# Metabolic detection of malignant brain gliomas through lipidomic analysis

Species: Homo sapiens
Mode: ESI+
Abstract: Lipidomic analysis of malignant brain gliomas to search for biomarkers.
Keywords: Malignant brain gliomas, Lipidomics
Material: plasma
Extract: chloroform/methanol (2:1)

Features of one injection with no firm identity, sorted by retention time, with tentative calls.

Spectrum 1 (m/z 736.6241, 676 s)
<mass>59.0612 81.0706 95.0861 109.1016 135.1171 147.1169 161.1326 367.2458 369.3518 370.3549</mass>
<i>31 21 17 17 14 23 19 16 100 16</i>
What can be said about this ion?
Assigned ions: 369.3518 C27H45+, 147.1169 C11H15+, 81.0706 C6H9+. Ion C48H82NO4+, likely [M+NH4]+ of C48H78O4; structure open.

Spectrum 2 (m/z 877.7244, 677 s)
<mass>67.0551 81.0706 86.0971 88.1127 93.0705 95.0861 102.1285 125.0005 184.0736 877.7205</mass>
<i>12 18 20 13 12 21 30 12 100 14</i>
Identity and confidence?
By mass alone: 102.1285 C6H16N+, 95.0861 C7H11+, 93.0705 C7H9+, 88.1127 C5H14N+, 86.0971 C5H12N+, 81.0706 C6H9+, 67.0551 C5H7+. No confident formula. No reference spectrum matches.

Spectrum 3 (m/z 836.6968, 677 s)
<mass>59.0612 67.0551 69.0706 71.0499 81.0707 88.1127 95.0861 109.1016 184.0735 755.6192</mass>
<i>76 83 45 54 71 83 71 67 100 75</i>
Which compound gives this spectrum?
By mass alone: 109.1016 C8H13+, 95.0861 C7H11+, 88.1127 C5H14N+, 81.0707 C6H9+, 71.0499 C4H7O+, 69.0706 C5H9+, 67.0551 C5H7+, 59.0612 C2H7N2+. No confident formula. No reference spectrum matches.

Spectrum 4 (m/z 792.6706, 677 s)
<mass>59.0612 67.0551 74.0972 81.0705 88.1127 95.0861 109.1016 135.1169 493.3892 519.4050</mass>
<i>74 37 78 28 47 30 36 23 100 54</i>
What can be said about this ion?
Composition C48H90NO7+; not identified further. Class: Glycerolipids. A better scan would help confirm this.

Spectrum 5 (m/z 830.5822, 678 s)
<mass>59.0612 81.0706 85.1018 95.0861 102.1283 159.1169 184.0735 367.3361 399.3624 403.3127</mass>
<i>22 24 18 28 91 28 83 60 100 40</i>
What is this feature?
By mass alone: 159.1169 C12H15+, 102.1283 C6H16N+, 95.0861 C7H11+, 85.1018 C6H13+, 81.0706 C6H9+, 59.0612 C2H7N2+. No confident formula. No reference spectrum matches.

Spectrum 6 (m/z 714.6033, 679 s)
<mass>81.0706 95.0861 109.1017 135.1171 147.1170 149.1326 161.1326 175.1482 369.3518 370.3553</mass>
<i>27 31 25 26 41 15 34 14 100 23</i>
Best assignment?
Assigned ions: 369.3518 C27H45+, 161.1326 C12H17+, 147.1170 C11H15+, 95.0861 C7H11+. Tentative composition C45H80NO5+.

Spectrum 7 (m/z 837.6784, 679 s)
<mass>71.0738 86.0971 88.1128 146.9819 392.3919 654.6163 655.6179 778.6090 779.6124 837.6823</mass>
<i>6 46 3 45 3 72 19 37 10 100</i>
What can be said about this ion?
Precursor loses C3H9N to 778.6090. Assigned ions: 778.6090 C44H86NNaO6P+, 392.3919 C26H50NO+, 146.9819 C2H5NaO4P+, 88.1128 C5H14N+, 86.0971 C5H12N+. Probably SM 42:1;O2, C47H95N2O6P, as [M+Na]+.

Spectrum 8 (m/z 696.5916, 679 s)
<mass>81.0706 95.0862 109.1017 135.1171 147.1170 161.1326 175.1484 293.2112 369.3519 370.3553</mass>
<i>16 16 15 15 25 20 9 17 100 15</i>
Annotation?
Ion C45H78NO4+, likely [M+NH4]+ of C45H74O4; structure open. Class: Steroids and steroid derivatives.

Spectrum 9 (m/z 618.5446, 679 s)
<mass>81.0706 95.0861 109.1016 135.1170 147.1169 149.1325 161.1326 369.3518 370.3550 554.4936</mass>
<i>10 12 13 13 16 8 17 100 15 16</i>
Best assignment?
Tentative composition C39H72NO4+.

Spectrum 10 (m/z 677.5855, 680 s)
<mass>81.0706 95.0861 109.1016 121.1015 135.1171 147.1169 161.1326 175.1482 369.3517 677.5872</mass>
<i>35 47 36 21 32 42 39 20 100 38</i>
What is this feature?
Assigned ions: 369.3517 C27H45+, 147.1169 C11H15+, 95.0861 C7H11+. Tentative composition C46H77O3+.
Chance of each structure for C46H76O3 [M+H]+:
- CCCCCCc1oc(CCCCCCC(=O)OC2CCC3(C)C(=CCC4C3CCC3(C)C(C(C)CCCC(C)C)CCC43)C2)c(C)c1C: 11%
- CCCCc1oc(CCCCCCCCC(=O)OC2CCC3(C)C(=CCC4C3CCC3(C)C(C(C)CCCC(C)C)CCC43)C2)c(C)c1C: 5%
- not listed: 84%

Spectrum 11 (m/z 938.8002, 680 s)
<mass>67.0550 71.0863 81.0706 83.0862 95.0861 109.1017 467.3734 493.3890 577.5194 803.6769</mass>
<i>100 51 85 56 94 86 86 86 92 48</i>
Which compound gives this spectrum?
By mass alone: 109.1017 C8H13+, 95.0861 C7H11+, 83.0862 C6H11+, 81.0706 C6H9+, 71.0863 C5H11+, 67.0550 C5H7+. No confident formula. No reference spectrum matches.

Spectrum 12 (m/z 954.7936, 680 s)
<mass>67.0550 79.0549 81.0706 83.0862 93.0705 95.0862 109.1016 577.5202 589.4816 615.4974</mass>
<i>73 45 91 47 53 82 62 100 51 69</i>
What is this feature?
By mass alone: 109.1016 C8H13+, 95.0862 C7H11+, 93.0705 C7H9+, 83.0862 C6H11+, 81.0706 C6H9+, 79.0549 C6H7+, 67.0550 C5H7+. No confident formula. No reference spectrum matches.

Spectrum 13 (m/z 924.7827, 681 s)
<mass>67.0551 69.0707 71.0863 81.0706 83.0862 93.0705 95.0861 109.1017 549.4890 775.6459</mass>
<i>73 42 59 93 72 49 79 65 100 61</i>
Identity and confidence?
By mass alone: 109.1017 C8H13+, 95.0861 C7H11+, 93.0705 C7H9+, 83.0862 C6H11+, 81.0706 C6H9+, 71.0863 C5H11+, 69.0707 C5H9+, 67.0551 C5H7+. No confident formula. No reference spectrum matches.

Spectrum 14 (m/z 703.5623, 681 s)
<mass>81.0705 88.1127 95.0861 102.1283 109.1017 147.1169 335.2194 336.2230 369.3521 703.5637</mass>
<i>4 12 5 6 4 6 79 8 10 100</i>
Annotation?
Ion C45H76NaO4+, likely [M+Na]+ of C45H76O4; structure open. Class: Steroids and steroid derivatives.

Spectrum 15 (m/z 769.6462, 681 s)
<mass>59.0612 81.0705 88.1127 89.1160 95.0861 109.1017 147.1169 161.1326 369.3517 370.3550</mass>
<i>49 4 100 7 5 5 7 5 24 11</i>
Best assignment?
By mass alone: 161.1326 C12H17+, 147.1169 C11H15+, 95.0861 C7H11+, 88.1127 C5H14N+, 59.0612 C2H7N2+. No confident formula. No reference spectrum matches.

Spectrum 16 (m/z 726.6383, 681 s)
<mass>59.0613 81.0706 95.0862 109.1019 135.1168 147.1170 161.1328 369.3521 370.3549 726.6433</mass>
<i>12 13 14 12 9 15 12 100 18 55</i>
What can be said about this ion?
Ion C47H84NO4+, likely [M+NH4]+ of C47H80O4; structure open. Class: Steroids and steroid derivatives.

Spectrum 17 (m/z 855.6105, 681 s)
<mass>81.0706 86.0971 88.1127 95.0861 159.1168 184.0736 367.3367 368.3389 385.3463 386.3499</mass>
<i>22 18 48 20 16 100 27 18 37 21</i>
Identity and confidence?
By mass alone: 159.1168 C12H15+, 95.0861 C7H11+, 88.1127 C5H14N+, 86.0971 C5H12N+, 81.0706 C6H9+. No confident formula. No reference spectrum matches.

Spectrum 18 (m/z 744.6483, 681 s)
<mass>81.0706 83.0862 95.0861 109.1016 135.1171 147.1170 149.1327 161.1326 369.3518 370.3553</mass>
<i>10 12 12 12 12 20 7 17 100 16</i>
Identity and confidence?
Ion C47H86NO5+, likely [M+NH4]+ of C47H82O5; structure open.

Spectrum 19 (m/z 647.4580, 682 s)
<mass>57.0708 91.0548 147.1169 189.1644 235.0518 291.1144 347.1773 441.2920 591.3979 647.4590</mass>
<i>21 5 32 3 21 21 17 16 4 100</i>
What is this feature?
Precursor loses C4H8 to 591.3979. Main product ions: 235.0518 C12H12O3P+, 147.1169 C11H15+. [M+H]+ of C42H63O3P; best candidate, uncertain: Irgafos 168, CC(C)(C)c1ccc(OP(Oc2ccc(C(C)(C)C)cc2C(C)(C)C)Oc2ccc(C(C)(C)C)cc2C(C)(C)C)c(C(C)(C)C)c1. Class: Benzene and substituted derivatives.
Chance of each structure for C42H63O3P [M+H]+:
- Irgafos 168, CC(C)(C)c1ccc(OP(Oc2ccc(C(C)(C)C)cc2C(C)(C)C)Oc2ccc(C(C)(C)C)cc2C(C)(C)C)c(C(C)(C)C)c1: 50%
- tris(3,5-ditert-butylphenyl) phosphite, CC(C)(C)c1cc(OP(Oc2cc(C(C)(C)C)cc(C(C)(C)C)c2)Oc2cc(C(C)(C)C)cc(C(C)(C)C)c2)cc(C(C)(C)C)c1: 7%
- not listed: 43%

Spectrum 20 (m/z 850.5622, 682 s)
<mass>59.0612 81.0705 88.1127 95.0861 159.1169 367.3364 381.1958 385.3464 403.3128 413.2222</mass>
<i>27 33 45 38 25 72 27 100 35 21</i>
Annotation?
By mass alone: 159.1169 C12H15+, 95.0861 C7H11+, 88.1127 C5H14N+, 81.0705 C6H9+, 59.0612 C2H7N2+. No confident formula. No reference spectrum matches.

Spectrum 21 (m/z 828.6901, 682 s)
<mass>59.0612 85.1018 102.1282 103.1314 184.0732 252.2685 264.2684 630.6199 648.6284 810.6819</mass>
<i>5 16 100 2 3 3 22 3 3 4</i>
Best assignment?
Ion C48H94NO9+, likely [M+H]+ of C48H93NO9; structure open.

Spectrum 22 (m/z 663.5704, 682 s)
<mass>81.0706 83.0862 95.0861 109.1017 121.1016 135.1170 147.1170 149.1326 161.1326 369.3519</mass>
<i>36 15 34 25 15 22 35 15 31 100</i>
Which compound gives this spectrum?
Ion C45H75O3+, likely [M+H]+ of C45H74O3; structure open. Class: Steroids and steroid derivatives.

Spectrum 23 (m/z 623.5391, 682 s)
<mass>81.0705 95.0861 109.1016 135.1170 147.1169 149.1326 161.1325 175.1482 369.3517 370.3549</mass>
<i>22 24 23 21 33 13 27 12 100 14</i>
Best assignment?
Peaks explained: 369.3517 C27H45+, 161.1325 C12H17+, 147.1169 C11H15+. Tentatively the lipid CE 15:2;O (C42H70O3, [M+H]+).

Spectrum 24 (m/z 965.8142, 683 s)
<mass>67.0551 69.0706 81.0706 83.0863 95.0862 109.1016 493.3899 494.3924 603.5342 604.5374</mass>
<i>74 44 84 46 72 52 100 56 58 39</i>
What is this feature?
By mass alone: 109.1016 C8H13+, 95.0862 C7H11+, 83.0863 C6H11+, 81.0706 C6H9+, 69.0706 C5H9+, 67.0551 C5H7+. No confident formula. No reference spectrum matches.

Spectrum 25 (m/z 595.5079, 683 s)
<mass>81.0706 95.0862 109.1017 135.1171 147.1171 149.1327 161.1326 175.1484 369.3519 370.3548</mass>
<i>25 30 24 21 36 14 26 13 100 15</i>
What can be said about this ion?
Ranked ion formulas (unconfirmed): C40H67O3+ (score 0.68, explains 95%). The first would be C40H66O3 as [M+H]+. If C40H67O3+: peaks explained: 369.3519 C27H45+, 161.1326 C12H17+, 147.1171 C11H15+, 109.1017 C8H13+, 95.0862 C7H11+, 81.0706 C6H9+. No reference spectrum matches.

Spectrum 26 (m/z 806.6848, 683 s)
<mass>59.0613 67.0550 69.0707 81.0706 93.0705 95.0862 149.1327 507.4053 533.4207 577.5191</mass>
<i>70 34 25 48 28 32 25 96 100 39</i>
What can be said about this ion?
By mass alone: 149.1327 C11H17+, 95.0862 C7H11+, 93.0705 C7H9+, 81.0706 C6H9+, 69.0707 C5H9+, 67.0550 C5H7+, 59.0613 C2H7N2+. No confident formula. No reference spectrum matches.

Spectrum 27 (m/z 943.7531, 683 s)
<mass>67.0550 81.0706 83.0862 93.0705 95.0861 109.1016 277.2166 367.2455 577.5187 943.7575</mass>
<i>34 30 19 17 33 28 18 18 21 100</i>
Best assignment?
By mass alone: 109.1016 C8H13+, 95.0861 C7H11+, 93.0705 C7H9+, 83.0862 C6H11+, 81.0706 C6H9+, 67.0550 C5H7+. No confident formula. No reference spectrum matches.

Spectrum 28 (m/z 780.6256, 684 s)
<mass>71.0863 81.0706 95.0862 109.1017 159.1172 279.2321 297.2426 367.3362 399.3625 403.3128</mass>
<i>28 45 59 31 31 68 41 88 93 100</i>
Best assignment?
By mass alone: 159.1172 C12H15+, 109.1017 C8H13+, 95.0862 C7H11+, 81.0706 C6H9+, 71.0863 C5H11+. No confident formula. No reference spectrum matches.

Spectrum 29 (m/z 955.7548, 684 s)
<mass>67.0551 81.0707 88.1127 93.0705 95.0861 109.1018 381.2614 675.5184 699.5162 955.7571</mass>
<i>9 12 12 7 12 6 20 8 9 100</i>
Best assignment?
By mass alone: 109.1018 C8H13+, 95.0861 C7H11+, 93.0705 C7H9+, 88.1127 C5H14N+, 81.0707 C6H9+, 67.0551 C5H7+. No confident formula. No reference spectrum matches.

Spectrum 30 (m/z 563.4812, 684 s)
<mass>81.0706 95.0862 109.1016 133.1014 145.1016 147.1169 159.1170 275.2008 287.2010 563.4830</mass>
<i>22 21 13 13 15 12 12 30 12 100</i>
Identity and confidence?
Ranked ion formulas (unconfirmed): C39H63O2+ (score 0.85, explains 100%). If C39H63O2+: fragments: 275.2008 C18H27O2+, 95.0862 C7H11+, 81.0706 C6H9+. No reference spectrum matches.

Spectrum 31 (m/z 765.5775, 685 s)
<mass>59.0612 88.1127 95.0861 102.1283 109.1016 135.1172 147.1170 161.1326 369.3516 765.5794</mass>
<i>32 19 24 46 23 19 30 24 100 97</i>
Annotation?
Tentative composition C47H82KO5+. This ion alone may not settle the call.

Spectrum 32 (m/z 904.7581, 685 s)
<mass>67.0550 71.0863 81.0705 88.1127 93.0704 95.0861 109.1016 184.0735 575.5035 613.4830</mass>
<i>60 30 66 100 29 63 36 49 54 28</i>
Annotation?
By mass alone: 109.1016 C8H13+, 95.0861 C7H11+, 93.0704 C7H9+, 88.1127 C5H14N+, 81.0705 C6H9+, 71.0863 C5H11+, 67.0550 C5H7+. No confident formula. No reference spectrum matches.

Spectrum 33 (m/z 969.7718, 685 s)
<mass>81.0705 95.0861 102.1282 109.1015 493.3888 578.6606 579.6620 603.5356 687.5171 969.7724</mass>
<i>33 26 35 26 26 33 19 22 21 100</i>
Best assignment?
By mass alone: 109.1015 C8H13+, 102.1282 C6H16N+, 95.0861 C7H11+, 81.0705 C6H9+. No confident formula. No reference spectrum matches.

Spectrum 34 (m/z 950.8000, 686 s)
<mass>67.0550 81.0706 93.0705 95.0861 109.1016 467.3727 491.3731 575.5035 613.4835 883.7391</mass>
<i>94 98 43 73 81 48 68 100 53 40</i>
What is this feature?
By mass alone: 109.1016 C8H13+, 95.0861 C7H11+, 93.0705 C7H9+, 81.0706 C6H9+, 67.0550 C5H7+. No confident formula. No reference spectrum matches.
